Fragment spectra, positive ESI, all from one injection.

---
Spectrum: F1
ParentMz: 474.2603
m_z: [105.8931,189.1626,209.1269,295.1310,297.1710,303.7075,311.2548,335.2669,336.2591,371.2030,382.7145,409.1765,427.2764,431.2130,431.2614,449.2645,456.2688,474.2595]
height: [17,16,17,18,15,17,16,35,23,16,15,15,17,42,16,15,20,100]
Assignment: Composition C21H42NNaO7P+; not identified further. Another ion of the same compound would help confirm this. It comes off at 5.3 min.

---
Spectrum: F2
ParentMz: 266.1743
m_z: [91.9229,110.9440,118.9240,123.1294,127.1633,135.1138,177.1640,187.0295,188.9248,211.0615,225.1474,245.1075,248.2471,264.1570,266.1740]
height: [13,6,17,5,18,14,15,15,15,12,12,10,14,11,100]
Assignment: Ion formula probably C13H25NNaO3+. Another ion of the same compound would help confirm this. It comes off at 4.0 min.

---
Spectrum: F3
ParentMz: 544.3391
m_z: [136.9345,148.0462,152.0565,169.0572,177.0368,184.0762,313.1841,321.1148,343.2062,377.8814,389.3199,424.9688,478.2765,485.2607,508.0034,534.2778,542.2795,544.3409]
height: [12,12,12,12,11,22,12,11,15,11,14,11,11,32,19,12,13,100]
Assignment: Ion formula probably C26H52NNaO7P+. Another ion of the same compound would help confirm this. It comes off at 5.9 min.

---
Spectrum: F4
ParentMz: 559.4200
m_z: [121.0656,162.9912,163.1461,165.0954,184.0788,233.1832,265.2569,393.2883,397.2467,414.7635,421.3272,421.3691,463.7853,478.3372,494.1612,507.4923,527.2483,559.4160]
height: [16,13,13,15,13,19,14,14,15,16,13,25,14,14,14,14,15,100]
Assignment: Ion formula probably C29H60NaO8+. Another ion of the same compound would help confirm this. Some main peaks are unassigned, so the spectrum may be mixed. It comes off at 7.5 min.

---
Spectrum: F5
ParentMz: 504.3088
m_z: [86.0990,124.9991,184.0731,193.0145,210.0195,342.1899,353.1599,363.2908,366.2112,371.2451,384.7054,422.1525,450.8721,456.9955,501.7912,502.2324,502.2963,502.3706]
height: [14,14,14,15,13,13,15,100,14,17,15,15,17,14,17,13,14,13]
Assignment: Ion formula probably C25H47NO7P+. It comes off at 5.7 min.

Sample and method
Species named by the depositors: Homo sapiens
MS platform: maXis
Study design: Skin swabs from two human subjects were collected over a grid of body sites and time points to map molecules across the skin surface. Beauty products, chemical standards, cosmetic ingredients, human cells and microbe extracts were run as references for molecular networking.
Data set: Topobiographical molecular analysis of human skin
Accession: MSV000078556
